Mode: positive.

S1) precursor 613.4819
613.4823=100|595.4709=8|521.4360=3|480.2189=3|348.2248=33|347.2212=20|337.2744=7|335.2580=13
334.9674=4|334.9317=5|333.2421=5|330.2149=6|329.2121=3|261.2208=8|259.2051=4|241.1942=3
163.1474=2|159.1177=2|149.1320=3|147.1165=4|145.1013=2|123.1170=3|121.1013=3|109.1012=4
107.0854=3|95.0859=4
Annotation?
Ion formula probably C39H65O5+. It comes off at 6.5 min.
Peak assignments: 95.0859 = C7H11+; 107.0854 = C8H11+; 109.1012 = C8H13+; 121.1013 = C9H13+; 123.1170 = C9H15+; 145.1013 = C11H13+; 147.1165 = C11H15+; 149.1320 = C11H17+; 163.1474 = C12H19+; 241.1942 = C18H25+; 259.2051 = C18H27O+; 261.2208 = C18H29O+; 329.2121 = C21H29O3+; 333.2421 = C21H33O3+; 335.2580 = C21H35O3+; 337.2744 = C21H37O3+; 347.2212 = C21H31O4+; 521.4360 = C36H57O2+ (loss of C3H8O3); 595.4709 = C39H63O4+ (loss of H2O); 613.4823 = C39H65O5+ (precursor)

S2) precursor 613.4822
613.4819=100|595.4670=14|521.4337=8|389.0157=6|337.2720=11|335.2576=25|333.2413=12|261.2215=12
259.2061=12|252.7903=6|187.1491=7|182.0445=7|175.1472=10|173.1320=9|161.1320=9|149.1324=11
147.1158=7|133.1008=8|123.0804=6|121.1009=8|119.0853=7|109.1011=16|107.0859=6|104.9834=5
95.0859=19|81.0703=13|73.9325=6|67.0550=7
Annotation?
Likely formula C39H64O5 ([M+H]+, ion C39H65O5+). Likely class: Glycerolipids. It comes off at 6.5 min.
Peak assignments: 67.0550 = C5H7+; 81.0703 = C6H9+; 95.0859 = C7H11+; 107.0859 = C8H11+; 109.1011 = C8H13+; 119.0853 = C9H11+; 121.1009 = C9H13+; 123.0804 = C8H11O+; 133.1008 = C10H13+; 147.1158 = C11H15+; 149.1324 = C11H17+; 161.1320 = C12H17+; 173.1320 = C13H17+; 175.1472 = C13H19+; 259.2061 = C18H27O+; 261.2215 = C18H29O+; 333.2413 = C21H33O3+; 335.2576 = C21H35O3+; 337.2720 = C21H37O3+; 521.4337 = C36H57O2+ (loss of C3H8O3); 613.4819 = C39H65O5+ (precursor)

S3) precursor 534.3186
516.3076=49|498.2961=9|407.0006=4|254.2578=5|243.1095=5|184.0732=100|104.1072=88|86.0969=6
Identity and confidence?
Likely the lipid PC 18:2 (C26H48NO8P, [M+H]+). It comes off at 6.5 min.
Peak assignments: 86.0969 = C5H12N+; 104.1072 = C5H14NO+; 184.0732 = C5H15NO4P+; 498.2961 = C26H45NO6P+ (loss of 2 H2O); 516.3076 = C26H47NO7P+ (loss of H2O)

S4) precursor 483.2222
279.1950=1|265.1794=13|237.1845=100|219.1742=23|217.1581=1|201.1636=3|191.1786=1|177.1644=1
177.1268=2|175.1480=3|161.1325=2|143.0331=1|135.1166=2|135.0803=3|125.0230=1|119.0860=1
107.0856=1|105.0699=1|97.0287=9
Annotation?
Ion formula probably C24H35O10+. It comes off at 6.6 min.
Peak assignments: 97.0287 = C5H5O2+; 219.1742 = C15H23O+; 237.1845 = C15H25O2+; 265.1794 = C16H25O3+

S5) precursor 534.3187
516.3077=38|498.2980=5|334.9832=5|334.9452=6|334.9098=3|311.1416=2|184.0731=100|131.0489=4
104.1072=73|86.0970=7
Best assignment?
Likely the lipid PC 18:2 (C26H48NO8P, [M+H]+). It comes off at 6.6 min.
Peak assignments: 86.0970 = C5H12N+; 104.1072 = C5H14NO+; 184.0731 = C5H15NO4P+; 498.2980 = C26H45NO6P+ (loss of 2 H2O); 516.3077 = C26H47NO7P+ (loss of H2O)

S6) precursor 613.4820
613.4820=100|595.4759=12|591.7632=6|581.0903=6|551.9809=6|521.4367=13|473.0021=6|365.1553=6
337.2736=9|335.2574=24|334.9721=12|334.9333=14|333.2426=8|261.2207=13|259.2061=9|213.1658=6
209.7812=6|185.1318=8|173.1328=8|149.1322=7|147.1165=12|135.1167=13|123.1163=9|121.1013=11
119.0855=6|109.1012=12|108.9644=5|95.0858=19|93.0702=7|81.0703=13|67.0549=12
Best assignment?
Ion formula probably C39H65O5+. It comes off at 6.6 min.
Peak assignments: 67.0549 = C5H7+; 81.0703 = C6H9+; 93.0702 = C7H9+; 95.0858 = C7H11+; 109.1012 = C8H13+; 119.0855 = C9H11+; 121.1013 = C9H13+; 123.1163 = C9H15+; 135.1167 = C10H15+; 147.1165 = C11H15+; 149.1322 = C11H17+; 173.1328 = C13H17+; 185.1318 = C14H17+; 259.2061 = C18H27O+; 261.2207 = C18H29O+; 333.2426 = C21H33O3+; 335.2574 = C21H35O3+; 337.2736 = C21H37O3+; 521.4367 = C36H57O2+ (loss of C3H8O3); 613.4820 = C39H65O5+ (precursor)

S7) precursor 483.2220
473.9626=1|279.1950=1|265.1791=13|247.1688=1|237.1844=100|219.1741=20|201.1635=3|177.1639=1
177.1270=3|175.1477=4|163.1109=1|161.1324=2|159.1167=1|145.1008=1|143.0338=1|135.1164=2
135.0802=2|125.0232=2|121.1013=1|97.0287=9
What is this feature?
Ion formula probably C24H35O10+. Likely class: Prenol lipids. It comes off at 6.6 min.
Peak assignments: 97.0287 = C5H5O2+; 219.1741 = C15H23O+; 237.1844 = C15H25O2+; 265.1791 = C16H25O3+

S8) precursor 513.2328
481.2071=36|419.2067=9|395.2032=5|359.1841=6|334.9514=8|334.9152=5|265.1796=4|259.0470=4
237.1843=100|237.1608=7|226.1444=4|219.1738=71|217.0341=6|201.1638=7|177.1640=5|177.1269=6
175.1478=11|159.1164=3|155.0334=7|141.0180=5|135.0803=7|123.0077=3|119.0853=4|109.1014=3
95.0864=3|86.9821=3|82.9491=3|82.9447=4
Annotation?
Ion formula probably C25H37O11+. This scan alone may not settle the call. It comes off at 6.7 min.
Peak assignments: 135.0803 = C9H11O+; 141.0180 = C6H5O4+; 155.0334 = C7H7O4+; 175.1478 = C13H19+; 177.1269 = C12H17O+; 177.1640 = C13H21+; 201.1638 = C15H21+; 217.0341 = C8H9O7+; 219.1738 = C15H23O+; 237.1843 = C15H25O2+; 265.1796 = C16H25O3+; 359.1841 = C21H27O5+; 419.2067 = C23H31O7+ (loss of C2H6O4); 481.2071 = C24H33O10+ (loss of CH4O)

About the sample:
Sample origin: Thymus praecox
Instrument: Orbitrap Fusion
Study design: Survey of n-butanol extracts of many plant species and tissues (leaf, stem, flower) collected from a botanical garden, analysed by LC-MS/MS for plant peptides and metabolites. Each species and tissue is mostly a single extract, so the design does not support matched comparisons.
Material: stem
Setting: botanical garden, adult live plants
Title: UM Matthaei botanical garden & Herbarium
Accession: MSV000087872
